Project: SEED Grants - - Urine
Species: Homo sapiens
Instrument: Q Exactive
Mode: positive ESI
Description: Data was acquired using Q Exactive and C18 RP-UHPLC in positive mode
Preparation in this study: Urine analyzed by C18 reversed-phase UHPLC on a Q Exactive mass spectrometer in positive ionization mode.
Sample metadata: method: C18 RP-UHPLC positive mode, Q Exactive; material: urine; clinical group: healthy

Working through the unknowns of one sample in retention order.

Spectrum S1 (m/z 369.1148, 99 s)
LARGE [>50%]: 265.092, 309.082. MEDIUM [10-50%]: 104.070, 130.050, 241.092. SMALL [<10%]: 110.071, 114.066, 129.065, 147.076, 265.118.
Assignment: Best ion formula, uncertain: C15H22NaO9+. Another ion of the same compound would help confirm this. Some main peaks are unassigned, so the spectrum may be mixed.

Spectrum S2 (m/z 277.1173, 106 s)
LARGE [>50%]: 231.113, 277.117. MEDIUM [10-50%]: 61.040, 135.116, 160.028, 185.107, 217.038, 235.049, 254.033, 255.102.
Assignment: Best ion formula, uncertain: C14H17N2O4+.
Peaks: m/z 135.116 C10H15+ (C4H2N2O4 lost); m/z 185.107 C12H13N2+ (C2H4O4 lost); m/z 231.113 C13H15N2O2+ (CH2O2 lost); m/z 277.117 C14H17N2O4+ (precursor)

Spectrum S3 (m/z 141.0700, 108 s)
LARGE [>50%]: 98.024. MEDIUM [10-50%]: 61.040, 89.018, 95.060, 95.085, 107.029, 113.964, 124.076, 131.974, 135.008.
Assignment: Not annotated.

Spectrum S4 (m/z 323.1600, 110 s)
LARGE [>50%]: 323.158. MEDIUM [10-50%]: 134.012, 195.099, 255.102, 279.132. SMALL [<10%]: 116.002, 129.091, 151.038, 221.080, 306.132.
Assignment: By mass alone: 129.091 C7H13O2+.

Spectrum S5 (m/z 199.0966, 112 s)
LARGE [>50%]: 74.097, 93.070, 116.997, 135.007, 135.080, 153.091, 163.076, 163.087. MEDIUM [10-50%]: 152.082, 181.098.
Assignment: Precursor loses 2 H2O to 163.076, CH2O2 to 153.091, CH2O2 + H2O to 135.080. By mass alone: 152.082 C7H10N3O+, 135.080 C9H11O+, 93.070 C7H9+.

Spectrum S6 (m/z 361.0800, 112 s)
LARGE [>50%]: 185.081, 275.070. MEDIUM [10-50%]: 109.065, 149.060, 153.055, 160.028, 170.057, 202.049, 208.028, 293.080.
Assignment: By mass alone: 153.055 C8H9O3+, 109.065 C7H9O+.

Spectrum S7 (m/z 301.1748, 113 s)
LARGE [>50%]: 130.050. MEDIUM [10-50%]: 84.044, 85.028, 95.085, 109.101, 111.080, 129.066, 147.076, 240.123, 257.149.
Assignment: C14H25N2O5+; most likely C14H24N2O5 as [M+H]+. No structure assigned.
Peaks: m/z 84.044 C4H6NO+; m/z 85.028 C4H5O2+; m/z 95.085 C7H11+; m/z 109.101 C8H13+ (C6H12N2O5 lost); m/z 111.080 C7H11O+ (C7H14N2O4 lost); m/z 129.066 C5H9N2O2+ (C9H16O3 lost); m/z 130.050 C5H8NO3+ (C9H17NO2 lost); m/z 147.076 C5H11N2O3+ (C9H14O2 lost); m/z 240.123 C12H18NO4+ (C2H7NO lost); m/z 257.149 C12H21N2O4+ (C2H4O lost)

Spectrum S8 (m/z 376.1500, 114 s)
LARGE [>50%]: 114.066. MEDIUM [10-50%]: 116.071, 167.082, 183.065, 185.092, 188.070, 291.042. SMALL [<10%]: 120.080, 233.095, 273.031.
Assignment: Best ion formula, uncertain: C18H22N3O6+.
Peaks: m/z 114.066 C4H8N3O+; m/z 116.071 C5H10NO2+; m/z 120.080 C8H10N+; m/z 167.082 C8H11N2O2+; m/z 183.065 C9H11O4+ (C9H11N3O2 lost); m/z 185.092 C8H13N2O3+ (C10H9NO3 lost); m/z 188.070 C11H10NO2+ (C7H12N2O4 lost)
